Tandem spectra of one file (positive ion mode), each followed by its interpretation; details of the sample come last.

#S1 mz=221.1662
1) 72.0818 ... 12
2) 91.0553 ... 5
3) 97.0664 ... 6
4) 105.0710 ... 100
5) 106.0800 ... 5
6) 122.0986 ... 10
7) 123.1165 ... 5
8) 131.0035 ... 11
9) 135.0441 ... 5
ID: Ion C13H21N2O+, likely [M+H]+ of C13H20N2O; structure open. Confidence 0.74. Observed at 221 s.
Candidates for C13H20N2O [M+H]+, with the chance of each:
  2-amino-3-methyl-N-[(4-methylphenyl)methyl]butanamide, Cc1ccc(CNC(=O)C(N)C(C)C)cc1: 0.22
  N-(4-aminobutyl)-3-phenylpropanamide, NCCCCNC(=O)CCc1ccccc1 (in silico): 0.03
  other: 0.75

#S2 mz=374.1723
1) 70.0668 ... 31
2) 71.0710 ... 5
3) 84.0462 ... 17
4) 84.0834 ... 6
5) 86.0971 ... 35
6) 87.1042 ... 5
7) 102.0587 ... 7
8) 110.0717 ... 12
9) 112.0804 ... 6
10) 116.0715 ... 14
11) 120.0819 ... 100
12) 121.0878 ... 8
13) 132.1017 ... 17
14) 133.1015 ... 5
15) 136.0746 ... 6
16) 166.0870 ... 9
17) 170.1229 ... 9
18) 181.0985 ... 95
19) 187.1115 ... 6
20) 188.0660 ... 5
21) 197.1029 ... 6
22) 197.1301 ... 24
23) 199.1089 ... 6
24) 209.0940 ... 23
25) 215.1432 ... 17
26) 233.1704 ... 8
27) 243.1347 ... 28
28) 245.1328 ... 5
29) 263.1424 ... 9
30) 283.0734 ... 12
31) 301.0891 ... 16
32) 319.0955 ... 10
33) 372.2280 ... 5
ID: Ion C19H24N3O5+, likely [M+H]+ of C19H23N3O5; structure open. Class: Carboxylic acids and derivatives. Confidence 0.77. Observed at 222 s.

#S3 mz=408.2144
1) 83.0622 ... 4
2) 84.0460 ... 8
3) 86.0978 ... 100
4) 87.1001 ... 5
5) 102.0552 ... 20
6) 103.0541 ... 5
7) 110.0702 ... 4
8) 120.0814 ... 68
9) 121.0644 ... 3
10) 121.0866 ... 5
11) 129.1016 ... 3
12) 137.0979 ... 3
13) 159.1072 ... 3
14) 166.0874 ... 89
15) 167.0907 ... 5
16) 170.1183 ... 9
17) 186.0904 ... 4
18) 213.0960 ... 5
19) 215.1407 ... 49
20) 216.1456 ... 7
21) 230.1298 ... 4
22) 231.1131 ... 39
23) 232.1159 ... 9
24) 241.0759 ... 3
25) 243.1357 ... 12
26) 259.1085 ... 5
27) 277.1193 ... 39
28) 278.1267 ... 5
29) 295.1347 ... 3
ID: Ion C20H30N3O6+, likely [M+H]+ of C20H29N3O6; structure open. Confidence 1.00. Observed at 224 s.
Candidates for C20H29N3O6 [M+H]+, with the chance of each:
  Ile-Glu-Phe, CCC(C)C(N)C(=O)NC(CCC(=O)O)C(=O)NC(Cc1ccccc1)C(=O)O: 0.17
  Leu-Glu-Phe, CC(C)CC(N)C(=O)NC(CCC(=O)O)C(=O)NC(Cc1ccccc1)C(=O)O: 0.13
  other: 0.70

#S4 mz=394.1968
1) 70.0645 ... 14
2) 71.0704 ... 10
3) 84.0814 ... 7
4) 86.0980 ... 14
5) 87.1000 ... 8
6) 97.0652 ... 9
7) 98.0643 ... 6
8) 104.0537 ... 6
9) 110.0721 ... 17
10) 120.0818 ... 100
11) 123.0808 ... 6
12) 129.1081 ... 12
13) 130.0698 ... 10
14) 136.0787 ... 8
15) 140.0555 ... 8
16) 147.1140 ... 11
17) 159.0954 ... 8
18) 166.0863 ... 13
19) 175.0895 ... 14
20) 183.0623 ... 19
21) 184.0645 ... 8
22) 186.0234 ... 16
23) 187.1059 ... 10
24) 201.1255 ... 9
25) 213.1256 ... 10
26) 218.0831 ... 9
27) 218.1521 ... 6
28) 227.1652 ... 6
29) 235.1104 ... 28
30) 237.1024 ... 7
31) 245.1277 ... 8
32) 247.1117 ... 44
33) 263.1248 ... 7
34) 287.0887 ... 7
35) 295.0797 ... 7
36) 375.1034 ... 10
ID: Ion C19H28N3O6+, likely [M+H]+ of C19H27N3O6; structure open. Class: Polypeptides. A better scan would help confirm this. Confidence 0.88. Observed at 225 s.
Candidates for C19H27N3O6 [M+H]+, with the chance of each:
  Asp-Phe-Ile, CCC(C)C(NC(=O)C(Cc1ccccc1)NC(=O)C(N)CC(=O)O)C(=O)O: 0.06
  Asp-Phe-Leu, CC(C)CC(NC(=O)C(Cc1ccccc1)NC(=O)C(N)CC(=O)O)C(=O)O: 0.04
  other: 0.90

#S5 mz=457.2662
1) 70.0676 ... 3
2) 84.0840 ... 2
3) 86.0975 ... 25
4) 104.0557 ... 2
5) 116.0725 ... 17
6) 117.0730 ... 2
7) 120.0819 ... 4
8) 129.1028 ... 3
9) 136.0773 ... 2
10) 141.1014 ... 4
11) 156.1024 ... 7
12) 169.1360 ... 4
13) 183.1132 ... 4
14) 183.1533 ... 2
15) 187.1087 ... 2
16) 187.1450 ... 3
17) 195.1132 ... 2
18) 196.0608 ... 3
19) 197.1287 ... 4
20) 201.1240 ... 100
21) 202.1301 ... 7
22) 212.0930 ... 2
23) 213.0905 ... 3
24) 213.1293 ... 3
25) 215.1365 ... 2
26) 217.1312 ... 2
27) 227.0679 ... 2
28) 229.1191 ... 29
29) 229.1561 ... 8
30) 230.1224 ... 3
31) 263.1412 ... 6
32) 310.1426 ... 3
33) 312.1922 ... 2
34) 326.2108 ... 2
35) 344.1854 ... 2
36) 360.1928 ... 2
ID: Best ion formula, uncertain: C21H37N4O7+. A better scan would help confirm this. Confidence 0.70. Observed at 227 s.

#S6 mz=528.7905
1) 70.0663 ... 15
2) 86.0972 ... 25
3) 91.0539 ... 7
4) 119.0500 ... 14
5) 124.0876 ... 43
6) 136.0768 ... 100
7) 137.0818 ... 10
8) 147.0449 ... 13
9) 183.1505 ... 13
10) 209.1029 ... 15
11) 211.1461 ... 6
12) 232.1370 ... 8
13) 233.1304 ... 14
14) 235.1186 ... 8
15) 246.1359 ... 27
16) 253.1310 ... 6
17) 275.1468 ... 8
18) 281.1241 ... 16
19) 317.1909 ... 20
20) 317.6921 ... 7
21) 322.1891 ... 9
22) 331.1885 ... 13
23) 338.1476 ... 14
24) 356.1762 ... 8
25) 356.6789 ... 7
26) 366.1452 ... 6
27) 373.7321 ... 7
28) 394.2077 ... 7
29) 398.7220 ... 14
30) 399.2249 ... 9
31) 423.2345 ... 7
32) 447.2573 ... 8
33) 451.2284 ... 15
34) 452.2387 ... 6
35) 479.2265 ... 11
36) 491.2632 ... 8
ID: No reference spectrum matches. No formula scored well. By mass alone: 86.0972 C5H12N+, 70.0663 C4H8N+. Commonly read as 86.0972 (leucine or isoleucine immonium), though other structures fit. Observed at 228 s.

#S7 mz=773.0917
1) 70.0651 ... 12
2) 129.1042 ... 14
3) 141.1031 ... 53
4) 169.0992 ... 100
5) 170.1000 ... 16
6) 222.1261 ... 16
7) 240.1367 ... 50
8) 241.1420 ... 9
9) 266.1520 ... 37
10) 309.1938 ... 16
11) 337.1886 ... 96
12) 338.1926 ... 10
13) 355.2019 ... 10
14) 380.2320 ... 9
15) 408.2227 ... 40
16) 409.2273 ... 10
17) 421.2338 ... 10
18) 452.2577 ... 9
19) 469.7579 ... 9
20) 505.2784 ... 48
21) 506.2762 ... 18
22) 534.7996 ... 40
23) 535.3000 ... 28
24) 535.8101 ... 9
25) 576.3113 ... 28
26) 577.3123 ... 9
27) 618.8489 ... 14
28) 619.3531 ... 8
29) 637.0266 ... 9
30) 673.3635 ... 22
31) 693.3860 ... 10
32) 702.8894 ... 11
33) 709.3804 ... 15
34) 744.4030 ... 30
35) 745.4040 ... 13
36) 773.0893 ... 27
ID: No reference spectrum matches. No formula scored well. By mass alone: 129.1042 C6H13N2O+, 70.0651 C4H8N+. Observed at 228 s.

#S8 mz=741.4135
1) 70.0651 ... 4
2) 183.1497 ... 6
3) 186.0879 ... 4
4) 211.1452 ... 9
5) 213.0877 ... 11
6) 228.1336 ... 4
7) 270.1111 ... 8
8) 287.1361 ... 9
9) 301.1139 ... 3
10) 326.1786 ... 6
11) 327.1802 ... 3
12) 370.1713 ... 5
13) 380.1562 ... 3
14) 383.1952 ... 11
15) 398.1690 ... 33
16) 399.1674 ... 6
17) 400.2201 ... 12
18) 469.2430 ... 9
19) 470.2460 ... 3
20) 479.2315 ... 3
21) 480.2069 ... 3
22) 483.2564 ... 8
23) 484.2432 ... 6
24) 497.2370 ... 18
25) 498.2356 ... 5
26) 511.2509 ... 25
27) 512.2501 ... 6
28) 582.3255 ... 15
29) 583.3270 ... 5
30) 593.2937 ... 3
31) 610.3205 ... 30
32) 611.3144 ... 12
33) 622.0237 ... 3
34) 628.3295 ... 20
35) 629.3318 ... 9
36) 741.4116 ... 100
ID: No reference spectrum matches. Formula candidates: C36H61N4O10S+ (score 0.14, explains 100%). By mass alone: 70.0651 C4H8N+. Observed at 228 s.

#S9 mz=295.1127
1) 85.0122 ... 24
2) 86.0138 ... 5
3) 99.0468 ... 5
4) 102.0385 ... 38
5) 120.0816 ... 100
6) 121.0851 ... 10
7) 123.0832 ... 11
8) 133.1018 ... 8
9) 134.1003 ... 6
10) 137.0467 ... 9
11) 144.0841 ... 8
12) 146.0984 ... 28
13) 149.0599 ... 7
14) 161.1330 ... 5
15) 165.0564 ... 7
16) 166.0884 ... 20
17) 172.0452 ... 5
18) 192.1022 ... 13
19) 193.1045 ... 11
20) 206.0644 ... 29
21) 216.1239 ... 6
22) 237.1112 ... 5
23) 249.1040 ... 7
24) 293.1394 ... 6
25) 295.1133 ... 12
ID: Ion C14H19N2O3S+, likely [M+H]+ of C14H18N2O3S; structure open. Class: Carboxylic acids and derivatives. Confidence 0.88. Observed at 233 s.
Candidates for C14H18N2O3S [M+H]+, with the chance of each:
  CC1NC(C(=O)NC(Cc2ccccc2)C(=O)O)CS1: 0.20
  other: 0.80

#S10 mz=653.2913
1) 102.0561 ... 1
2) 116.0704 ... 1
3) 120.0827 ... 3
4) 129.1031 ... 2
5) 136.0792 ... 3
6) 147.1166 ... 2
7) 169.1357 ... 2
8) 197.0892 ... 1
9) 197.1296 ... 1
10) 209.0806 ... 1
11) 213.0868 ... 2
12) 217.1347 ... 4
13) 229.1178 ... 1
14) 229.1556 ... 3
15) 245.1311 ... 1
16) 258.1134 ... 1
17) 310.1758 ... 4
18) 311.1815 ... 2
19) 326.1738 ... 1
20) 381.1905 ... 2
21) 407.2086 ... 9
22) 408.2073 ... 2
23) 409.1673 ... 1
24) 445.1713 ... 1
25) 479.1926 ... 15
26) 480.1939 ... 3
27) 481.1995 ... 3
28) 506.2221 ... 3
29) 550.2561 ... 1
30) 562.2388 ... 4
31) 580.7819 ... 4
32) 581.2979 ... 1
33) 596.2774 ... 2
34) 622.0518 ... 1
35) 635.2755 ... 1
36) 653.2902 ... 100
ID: Ion C30H42N6NaO9+, likely [M+Na]+ of C30H42N6O9; structure open. Class: Polypeptides. This ion alone may not settle the call. Confidence 0.84. Observed at 235 s.

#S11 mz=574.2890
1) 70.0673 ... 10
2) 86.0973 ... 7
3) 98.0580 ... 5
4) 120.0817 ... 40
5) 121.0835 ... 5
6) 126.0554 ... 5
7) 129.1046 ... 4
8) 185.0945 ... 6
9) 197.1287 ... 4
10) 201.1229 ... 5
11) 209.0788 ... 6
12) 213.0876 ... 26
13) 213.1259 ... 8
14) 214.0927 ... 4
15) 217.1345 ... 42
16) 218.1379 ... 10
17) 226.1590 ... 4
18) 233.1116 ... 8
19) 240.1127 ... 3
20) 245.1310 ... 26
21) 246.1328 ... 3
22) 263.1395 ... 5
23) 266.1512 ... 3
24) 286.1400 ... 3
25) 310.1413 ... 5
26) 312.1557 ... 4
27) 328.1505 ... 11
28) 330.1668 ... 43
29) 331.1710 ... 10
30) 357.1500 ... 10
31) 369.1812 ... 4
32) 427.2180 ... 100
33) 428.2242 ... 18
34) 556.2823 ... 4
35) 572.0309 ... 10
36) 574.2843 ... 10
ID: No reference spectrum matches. No formula scored well. By mass alone: 120.0817 C8H10N+, 86.0973 C5H12N+. Commonly read as 120.0817 (phenylalanine immonium), though other structures fit. Observed at 235 s.

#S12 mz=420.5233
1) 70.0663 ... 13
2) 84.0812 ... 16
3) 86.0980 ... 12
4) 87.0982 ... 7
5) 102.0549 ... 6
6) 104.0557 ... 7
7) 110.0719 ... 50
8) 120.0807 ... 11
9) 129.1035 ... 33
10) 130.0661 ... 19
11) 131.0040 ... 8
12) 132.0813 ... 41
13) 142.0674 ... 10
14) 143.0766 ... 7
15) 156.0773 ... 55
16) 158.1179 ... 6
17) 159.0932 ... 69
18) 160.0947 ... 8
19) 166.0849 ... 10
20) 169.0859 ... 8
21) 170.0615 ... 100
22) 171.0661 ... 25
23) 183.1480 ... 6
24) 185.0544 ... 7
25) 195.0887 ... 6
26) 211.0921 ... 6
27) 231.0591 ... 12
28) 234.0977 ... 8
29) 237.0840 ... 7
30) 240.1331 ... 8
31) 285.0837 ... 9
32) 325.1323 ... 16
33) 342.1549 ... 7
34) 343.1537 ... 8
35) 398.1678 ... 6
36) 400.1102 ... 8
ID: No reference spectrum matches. No formula scored well. By mass alone: 132.0813 C9H10N+, 130.0661 C9H8N+, 86.0980 C5H12N+, 84.0812 C5H10N+, 70.0663 C4H8N+. Commonly read as 130.0661 (indole methylene), 84.0812 (lysine or pipecolate immonium), though other structures fit. Observed at 238 s.

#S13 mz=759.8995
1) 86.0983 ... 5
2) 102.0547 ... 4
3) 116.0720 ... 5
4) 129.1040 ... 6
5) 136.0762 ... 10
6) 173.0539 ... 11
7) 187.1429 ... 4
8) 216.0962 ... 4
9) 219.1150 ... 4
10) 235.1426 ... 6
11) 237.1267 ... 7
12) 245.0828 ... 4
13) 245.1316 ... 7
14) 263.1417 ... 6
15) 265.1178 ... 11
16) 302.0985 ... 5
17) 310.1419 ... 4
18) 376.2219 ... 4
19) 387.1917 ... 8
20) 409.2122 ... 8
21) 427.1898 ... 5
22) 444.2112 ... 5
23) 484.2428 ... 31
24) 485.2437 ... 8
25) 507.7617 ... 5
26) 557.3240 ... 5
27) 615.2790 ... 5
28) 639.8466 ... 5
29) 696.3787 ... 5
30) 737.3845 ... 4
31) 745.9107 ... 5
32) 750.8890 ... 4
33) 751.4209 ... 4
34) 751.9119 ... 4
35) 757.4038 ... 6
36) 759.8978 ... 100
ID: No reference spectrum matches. No formula scored well. By mass alone: 129.1040 C6H13N2O+, 116.0720 C5H10NO2+, 102.0547 C4H8NO2+, 86.0983 C5H12N+. Commonly read as 86.0983 (leucine or isoleucine immonium), though other structures fit. Observed at 239 s.

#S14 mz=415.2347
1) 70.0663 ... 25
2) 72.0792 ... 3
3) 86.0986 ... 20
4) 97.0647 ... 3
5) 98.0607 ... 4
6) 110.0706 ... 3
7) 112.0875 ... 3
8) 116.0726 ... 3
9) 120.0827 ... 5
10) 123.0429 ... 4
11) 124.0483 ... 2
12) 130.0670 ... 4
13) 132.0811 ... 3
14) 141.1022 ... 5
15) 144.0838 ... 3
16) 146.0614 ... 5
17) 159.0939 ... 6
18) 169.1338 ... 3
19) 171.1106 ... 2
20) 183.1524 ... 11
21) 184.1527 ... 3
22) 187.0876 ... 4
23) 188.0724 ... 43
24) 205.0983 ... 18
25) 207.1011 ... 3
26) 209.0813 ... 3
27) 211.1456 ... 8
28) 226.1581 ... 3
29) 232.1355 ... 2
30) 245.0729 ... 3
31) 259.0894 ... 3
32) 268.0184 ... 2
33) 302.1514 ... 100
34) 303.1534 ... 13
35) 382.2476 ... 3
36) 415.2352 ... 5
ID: Tentatively CCC(C)C(N)C(=O)N1CCCC1C(=O)NC(Cc1c[nH]c2ccccc12)C(=O)O or a related isomer (C22H30N4O4, [M+H]+). Class: Carboxylic acids and derivatives. Confidence 0.52. Observed at 242 s.
Candidates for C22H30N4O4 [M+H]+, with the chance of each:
  CCC(C)C(N)C(=O)N1CCCC1C(=O)NC(Cc1c[nH]c2ccccc12)C(=O)O: 0.23
  CC(C)CC(N)C(=O)N1CCCC1C(=O)NC(Cc1c[nH]c2ccccc12)C(=O)O: 0.16
  other: 0.61

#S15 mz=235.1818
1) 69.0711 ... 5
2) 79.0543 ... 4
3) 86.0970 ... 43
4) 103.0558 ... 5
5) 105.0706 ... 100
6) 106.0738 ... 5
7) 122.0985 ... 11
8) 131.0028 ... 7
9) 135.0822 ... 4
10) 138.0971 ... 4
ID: Ion C14H23N2O+, likely [M+H]+ of C14H22N2O; structure open. Confidence 0.86. Observed at 244 s.
Candidates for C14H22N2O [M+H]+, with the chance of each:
  N-(5-aminopentyl)-3-phenylpropanamide, NCCCCCNC(=O)CCc1ccccc1 (in silico): 0.19
  other: 0.81

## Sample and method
Source given for the study: Homo sapiens
Acquired on: maXis
Method: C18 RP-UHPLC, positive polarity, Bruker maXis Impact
Material: pork.salami
Extract: ethanol
Dataset: CIAO C18-LC-MS/MS Positive Polarity
